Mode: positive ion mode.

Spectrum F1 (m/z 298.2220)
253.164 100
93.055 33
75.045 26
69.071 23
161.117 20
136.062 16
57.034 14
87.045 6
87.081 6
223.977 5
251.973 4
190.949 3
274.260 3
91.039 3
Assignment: Best ion formula, uncertain: C13H32NO6+. (p = 0.53). Observed at 1.0 min.
Assigned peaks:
  57.034 C3H5O+
  69.071 C5H9+
  75.045 C3H7O2+
  87.045 C4H7O2+
  87.081 C5H11O+
  93.055 C3H9O3+
  161.117 C8H17O3+
  253.164 C11H25O6+ (loss of C2H7N)

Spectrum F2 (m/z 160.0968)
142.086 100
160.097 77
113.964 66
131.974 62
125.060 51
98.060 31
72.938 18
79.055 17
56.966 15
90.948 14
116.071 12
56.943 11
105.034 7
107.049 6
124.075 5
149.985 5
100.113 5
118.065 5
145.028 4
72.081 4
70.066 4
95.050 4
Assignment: Best ion formula, uncertain: C7H14NO3+. (p = 0.71). Observed at 1.0 min.
Assigned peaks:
  70.066 C4H8N+ (loss of C3H6O3)
  72.081 C4H10N+ (loss of C3H4O3)
  79.055 C6H7+ (loss of CH7NO3)
  98.060 C5H8NO+ (loss of C2H6O2)
  107.049 C7H7O+ (loss of 2 H2O + NH3)
  116.071 C5H10NO2+ (loss of C2H4O)
  124.075 C7H10NO+ (loss of 2 H2O)
  125.060 C7H9O2+ (loss of H2O + NH3)
  142.086 C7H12NO2+ (loss of H2O)
  160.097 precursor

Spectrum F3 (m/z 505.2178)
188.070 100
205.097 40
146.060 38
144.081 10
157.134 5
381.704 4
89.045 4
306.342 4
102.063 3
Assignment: Fragments with one fitting formula: 144.081 C10H10N+. Candidate ion formulas, none certain: C25H33N2O9+ (79% of fragment height). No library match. Observed at 0.8 min.

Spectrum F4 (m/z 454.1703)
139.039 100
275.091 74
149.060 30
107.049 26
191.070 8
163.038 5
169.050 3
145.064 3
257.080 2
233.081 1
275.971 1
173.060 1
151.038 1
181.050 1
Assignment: [M+NH4]+ of C21H24O10; probably OCC1OC(Oc2cc(O)c3c(c2)OC(c2ccc(O)cc2)C(O)C3)C(O)C(O)C1O or a near isomer. Likely class: Flavonoids. (p = 0.90). Observed at 0.9 min.
Assigned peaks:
  107.049 C7H7O+
  139.039 C7H7O3+
  149.060 C9H9O2+
  163.038 C9H7O3+
  191.070 C11H11O3+
  275.091 C15H15O5+
Possible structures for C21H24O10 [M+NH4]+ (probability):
  OCC1OC(Oc2cc(O)c3c(c2)OC(c2ccc(O)cc2)C(O)C3)C(O)C(O)C1O, p=25%
  O=C(Cc1ccc(O)cc1)Cc1c(O)cc(O)cc1OC1OC(CO)C(O)C(O)C1O, p=4%
  not listed, p=71%

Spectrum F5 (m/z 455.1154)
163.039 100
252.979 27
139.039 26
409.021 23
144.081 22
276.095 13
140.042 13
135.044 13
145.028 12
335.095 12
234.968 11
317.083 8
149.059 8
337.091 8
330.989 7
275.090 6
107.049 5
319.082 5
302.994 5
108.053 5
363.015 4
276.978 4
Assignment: Ion C18H24NaO12+, likely [M+Na]+ of C18H24O12; structure open. This ion alone may not settle the call. (p = 0.81). Observed at 0.9 min.
Assigned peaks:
  107.049 C7H7O+
  135.044 C8H7O2+
  139.039 C7H7O3+
  145.028 C9H5O2+
  149.059 C9H9O2+
  163.039 C9H7O3+
  317.083 C11H18NaO9+
  319.082 C16H15O7+
  335.095 C11H20NaO10+

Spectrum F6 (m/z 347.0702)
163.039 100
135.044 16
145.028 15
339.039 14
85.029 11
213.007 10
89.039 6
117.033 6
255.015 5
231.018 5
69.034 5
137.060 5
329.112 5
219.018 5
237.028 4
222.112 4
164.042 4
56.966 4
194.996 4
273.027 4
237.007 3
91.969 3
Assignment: Fragments with one fitting formula: 89.039 C7H5+, 85.029 C4H5O2+, 69.034 C4H5O+. No confident formula. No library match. Observed at 0.9 min.

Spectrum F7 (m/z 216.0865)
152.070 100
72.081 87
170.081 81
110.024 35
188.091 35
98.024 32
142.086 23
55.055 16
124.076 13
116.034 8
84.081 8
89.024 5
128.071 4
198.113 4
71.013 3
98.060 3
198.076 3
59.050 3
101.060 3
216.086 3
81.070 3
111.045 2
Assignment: Tentatively CC(C)C(NC(=O)C(O)CC(=O)O)C(=O)O (C9H15NO6, [M+H-H2O]+). Likely class: Carboxylic acids and derivatives. (p = 0.54). Observed at 0.8 min.
Assigned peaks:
  55.055 C4H7+
  72.081 C4H10N+
  84.081 C5H10N+
  89.024 C3H5O3+
  98.024 C4H4NO2+
  110.024 C5H4NO2+
  116.034 C4H6NO3+
  124.076 C7H10NO+ (loss of C2H4O4)
  128.071 C6H10NO2+ (loss of C3H4O3)
  142.086 C7H12NO2+ (loss of C2H2O3)
  152.070 C8H10NO2+ (loss of CH2O2 + H2O)
  170.081 C8H12NO3+ (loss of CH2O2)
  188.091 C8H14NO4+ (loss of CO)
  216.086 precursor
Possible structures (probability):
  CC(C)C(NC(=O)C(O)CC(=O)O)C(=O)O as [M+H-H2O]+, p=54%
  CC(C)C(NC(=O)CC(O)C(=O)O)C(=O)O as [M+H-H2O]+, p=11%
  2-[[(Z)-3-carboxyprop-2-enoyl]amino]-3-methylbutanoic acid, CC(C)C(NC(=O)C=CC(=O)O)C(=O)O as [M+H]+, p=4%
  not listed, p=31%

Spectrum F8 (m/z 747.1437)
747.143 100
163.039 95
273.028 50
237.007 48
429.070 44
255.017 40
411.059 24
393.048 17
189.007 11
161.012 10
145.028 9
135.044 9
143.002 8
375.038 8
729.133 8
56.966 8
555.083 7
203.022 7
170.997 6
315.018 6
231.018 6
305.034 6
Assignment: Candidate ion formulas, none certain: C30H35O20S+ (93% of fragment height). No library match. Observed at 0.9 min.

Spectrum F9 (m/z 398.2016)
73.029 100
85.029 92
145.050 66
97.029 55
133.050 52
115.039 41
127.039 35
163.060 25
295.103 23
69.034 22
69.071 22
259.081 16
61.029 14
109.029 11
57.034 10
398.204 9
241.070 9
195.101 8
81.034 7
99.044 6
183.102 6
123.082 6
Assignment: Tentatively C=C(C)CCOC1OC(COC2OCC(O)C(O)C2O)C(O)C(O)C1O or a related isomer (C16H28O10, [M+NH4]+). Likely class: Fatty Acyls. (p = 0.52). Observed at 1.0 min.
Assigned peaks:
  57.034 C3H5O+
  61.029 C2H5O2+
  69.034 C4H5O+
  69.071 C5H9+
  73.029 C3H5O2+
  81.034 C5H5O+
  85.029 C4H5O2+
  97.029 C5H5O2+
  99.044 C5H7O2+
  109.029 C6H5O2+
  115.039 C5H7O3+
  123.082 C8H11O+
  127.039 C6H7O3+
  133.050 C5H9O4+
  145.050 C6H9O4+
  163.060 C6H11O5+
  183.102 C10H15O3+
  195.101 C11H15O3+
  295.103 C11H19O9+
  398.204 precursor

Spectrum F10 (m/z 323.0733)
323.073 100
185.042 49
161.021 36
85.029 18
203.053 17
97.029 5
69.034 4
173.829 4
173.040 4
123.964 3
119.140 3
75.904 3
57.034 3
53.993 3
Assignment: Tentatively Benzoic acid + 1O, O-Hex, O=C(O)c1ccccc1OC1OC(CO)C(O)C(O)C1O or a related isomer (C13H16O8, [M+Na]+). Likely class: Organooxygen compounds. (p = 0.53). Observed at 0.8 min.
Assigned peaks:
  57.034 C3H5O+
  69.034 C4H5O+
  85.029 C4H5O2+
  97.029 C5H5O2+
  161.021 C7H6NaO3+
  185.042 C6H10NaO5+
  203.053 C6H12NaO6+
  323.073 precursor
Possible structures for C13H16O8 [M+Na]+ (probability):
  Benzoic acid + 1O, O-Hex, O=C(O)c1ccccc1OC1OC(CO)C(O)C(O)C1O, p=13%
  glucosyl salicylate, O=C(OC1OC(CO)C(O)C(O)C1O)c1ccccc1O, p=6%
  not listed, p=81%

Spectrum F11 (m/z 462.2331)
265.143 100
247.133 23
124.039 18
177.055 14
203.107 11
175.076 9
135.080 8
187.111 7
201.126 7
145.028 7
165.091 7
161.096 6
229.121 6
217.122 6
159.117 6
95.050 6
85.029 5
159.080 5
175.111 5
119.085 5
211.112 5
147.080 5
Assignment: Tentatively dihydrophaseic acid 4-O-glucoside, CC(C=CC1(O)C2(C)COC1(C)CC(OC1OC(CO)C(O)C(O)C1O)C2)=CC(=O)O or a related isomer (C21H32O10, [M+NH4]+). Likely class: Prenol lipids. (p = 0.58). Observed at 0.8 min.
Assigned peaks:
  85.029 C4H5O2+
  95.050 C6H7O+
  119.085 C9H11+
  135.080 C9H11O+
  145.028 C9H5O2+
  147.080 C10H11O+
  159.080 C11H11O+
  159.117 C12H15+
  161.096 C11H13O+
  165.091 C10H13O2+
  175.076 C11H11O2+
  175.111 C12H15O+
  177.055 C10H9O3+
  187.111 C13H15O+
  203.107 C13H15O2+
  211.112 C15H15O+
  217.122 C14H17O2+
  247.133 C15H19O3+
  265.143 C15H21O4+
Possible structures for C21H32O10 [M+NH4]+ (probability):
  dihydrophaseic acid 4-O-glucoside, CC(C=CC1(O)C2(C)COC1(C)CC(OC1OC(CO)C(O)C(O)C1O)C2)=CC(=O)O, p=58%
  CC1C2(OC3OC(CO)C(O)C(O)C3O)CC34CC(=O)OC3(CC(O)C4C)C1(C)CO2, p=14%
  not listed, p=28%

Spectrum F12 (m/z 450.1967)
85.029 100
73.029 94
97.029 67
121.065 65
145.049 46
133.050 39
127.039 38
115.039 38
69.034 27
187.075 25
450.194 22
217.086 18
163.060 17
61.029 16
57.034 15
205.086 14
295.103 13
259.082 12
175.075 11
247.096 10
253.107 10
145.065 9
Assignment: Tentatively OCC1OC(OCCc2ccc(O)cc2)C(OC2OCC(O)C(O)C2O)C(O)C1O or a related isomer (C19H28O11, [M+NH4]+). (p = 0.52). Observed at 0.8 min.
Assigned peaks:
  57.034 C3H5O+
  61.029 C2H5O2+
  69.034 C4H5O+
  73.029 C3H5O2+
  85.029 C4H5O2+
  97.029 C5H5O2+
  115.039 C5H7O3+
  121.065 C8H9O+
  127.039 C6H7O3+
  133.050 C5H9O4+
  145.049 C6H9O4+
  145.065 C10H9O+
  163.060 C6H11O5+
  175.075 C11H11O2+
  187.075 C12H11O2+
  205.086 C12H13O3+
  217.086 C13H13O3+
  247.096 C14H15O4+
  253.107 C13H17O5+
  259.082 C11H15O7+
  295.103 C11H19O9+
  450.194 precursor
Possible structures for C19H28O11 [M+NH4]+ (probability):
  OCC1OC(OCCc2ccc(O)cc2)C(OC2OCC(O)C(O)C2O)C(O)C1O, p=29%
  OCCc1ccc(OC2OC(COC3OCC(O)C(O)C3O)C(O)C(O)C2O)cc1, p=9%
  Oc1ccc(CCOC2OC(COC3OCC(O)C(O)C3O)C(O)C(O)C2O)cc1, p=8%
  Darendoside A, OCC1OC(OCCc2ccc(O)cc2)C(OC2OCC(O)(CO)C2O)C(O)C1O, p=3%
  not listed, p=51%

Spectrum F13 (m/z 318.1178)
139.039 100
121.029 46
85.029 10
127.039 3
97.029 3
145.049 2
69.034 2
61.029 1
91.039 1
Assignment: Tentatively Benzoic acid + 1O, O-Hex, O=C(O)c1ccc(OC2OC(CO)C(O)C(O)C2O)cc1 or a related isomer (C13H16O8, [M+NH4]+). (p = 0.62). Observed at 0.9 min.
Assigned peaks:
  85.029 C4H5O2+
  121.029 C7H5O2+
  139.039 C7H7O3+
Possible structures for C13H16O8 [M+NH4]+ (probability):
  Benzoic acid + 1O, O-Hex, O=C(O)c1ccc(OC2OC(CO)C(O)C(O)C2O)cc1, p=14%
  glucosyl salicylate, O=C(OC1OC(CO)C(O)C(O)C1O)c1ccccc1O, p=4%
  1-(4-Hydroxybenzoyl)glucose, O=C(OC1OC(CO)C(O)C(O)C1O)c1ccc(O)cc1, p=4%
  not listed, p=78%

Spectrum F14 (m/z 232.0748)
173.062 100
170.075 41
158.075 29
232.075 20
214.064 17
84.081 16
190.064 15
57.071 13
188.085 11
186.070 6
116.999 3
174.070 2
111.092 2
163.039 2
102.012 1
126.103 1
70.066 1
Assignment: [M+H]+ of C8H13N3O3S, probably 2-[(5-tert-butyl-1H-1,2,4-triazol-3-yl)sulfinyl]acetic acid, CC(C)(C)c1nc(S(=O)CC(=O)O)n[nH]1. Likely class: Thioethers. (p = 0.77). Observed at 0.8 min.
Assigned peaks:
  57.071 C4H9+ (*C(C)(C)C)
  84.081 C5H10N+
  158.075 C6H12N3S+ (loss of C2H2O3)
  170.075 C7H12N3S+ (loss of CH2O3)
  186.070 C7H12N3OS+ (loss of CH2O2)
  188.085 C7H14N3OS+ (loss of CO2)
  190.064 C6H12N3O2S+ (loss of C2H2O)
  214.064 C8H12N3O2S+ (loss of H2O)
  232.075 precursor
Possible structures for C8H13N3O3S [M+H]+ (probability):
  2-[(5-tert-butyl-1H-1,2,4-triazol-3-yl)sulfinyl]acetic acid, CC(C)(C)c1nc(S(=O)CC(=O)O)n[nH]1, p=77%
  not listed, p=23%

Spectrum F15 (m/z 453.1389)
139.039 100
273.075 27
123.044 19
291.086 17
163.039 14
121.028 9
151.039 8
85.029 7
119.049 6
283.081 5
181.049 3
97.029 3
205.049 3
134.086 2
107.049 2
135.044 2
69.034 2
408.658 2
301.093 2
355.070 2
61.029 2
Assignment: Tentatively Catechin 7-O-glucopyranoside, OCC1OC(Oc2cc(O)c3c(c2)OC(c2ccc(O)c(O)c2)C(O)C3)C(O)C(O)C1O or a related isomer (C21H24O11, [M+H]+). (p = 0.53). Observed at 0.8 min.
Assigned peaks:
  85.029 C4H5O2+
  119.049 C8H7O+
  121.028 C7H5O2+
  123.044 C7H7O2+
  139.039 C7H7O3+
  151.039 C8H7O3+
  163.039 C9H7O3+
  273.075 C15H13O5+
  283.081 C13H15O7+
  291.086 C15H15O6+
Possible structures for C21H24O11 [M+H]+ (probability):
  Catechin-5-O-glucoside, OCC1OC(Oc2cc(O)cc3c2CC(O)C(c2ccc(O)c(O)c2)O3)C(O)C(O)C1O, p=26%
  Catechin 7-O-glucopyranoside, OCC1OC(Oc2cc(O)c3c(c2)OC(c2ccc(O)c(O)c2)C(O)C3)C(O)C(O)C1O, p=13%
  Catechin 3'-glucoside, OCC1OC(Oc2cc(C3Oc4cc(O)cc(O)c4CC3O)ccc2O)C(O)C(O)C1O, p=6%
  Catechin 4'-O-glucopyranoside, OCC1OC(Oc2ccc(C3Oc4cc(O)cc(O)c4CC3O)cc2O)C(O)C(O)C1O, p=5%
  OCC1OC(CO)(OC2Cc3c(O)cc(O)cc3OC2c2ccc(O)c(O)c2)C(O)C1O, p=5%
  not listed, p=45%

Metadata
Organism: Solanum tuberosum
Mass spectrometer: Orbitrap
Study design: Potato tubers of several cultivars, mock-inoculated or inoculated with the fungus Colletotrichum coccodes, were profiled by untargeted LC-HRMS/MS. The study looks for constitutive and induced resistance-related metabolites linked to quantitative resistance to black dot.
Extract: methanol with 1% acetic acid
Material: tuber skin (periderm)
Accession: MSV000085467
